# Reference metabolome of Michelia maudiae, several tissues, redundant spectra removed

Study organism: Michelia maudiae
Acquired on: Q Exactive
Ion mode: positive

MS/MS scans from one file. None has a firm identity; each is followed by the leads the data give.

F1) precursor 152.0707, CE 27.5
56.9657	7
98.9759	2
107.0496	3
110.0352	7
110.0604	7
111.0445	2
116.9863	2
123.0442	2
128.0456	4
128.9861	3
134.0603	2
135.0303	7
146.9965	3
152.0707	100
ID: Ion C8H10NO2+, likely [M+H]+ of C8H9NO2; structure open.

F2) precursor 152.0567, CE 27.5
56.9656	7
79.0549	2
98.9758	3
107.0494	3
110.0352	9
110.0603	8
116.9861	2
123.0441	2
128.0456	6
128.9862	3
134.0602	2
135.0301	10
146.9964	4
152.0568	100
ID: Ion formula C5H6N5O+; adduct and structure open.

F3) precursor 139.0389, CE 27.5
55.0188	4	C3H3O+
56.9656	8
65.0394	12	C5H5+
67.0550	5	C5H7+
68.9979	7	C3HO2+
83.0498	7	C5H7O+
93.0340	9	C6H5O+
95.0496	4	C6H7O+
98.0717	5
98.9757	6
111.0444	31	C6H7O2+
116.9862	9
134.9966	7
139.0390	100	C7H7O3+ precursor
ID: Ion C7H7O3+, likely [M+H]+ of C7H6O3; structure open.
Chance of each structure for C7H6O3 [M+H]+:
- 3,6-dihydroxycyclohepta-2,4,6-trien-1-one, O=c1cc(O)ccc(O)c1 (28%)
- 2-hydroxy-5-methylcyclohexa-2,5-diene-1,4-dione, CC1=CC(=O)C(O)=CC1=O (9%)
- other (63%)
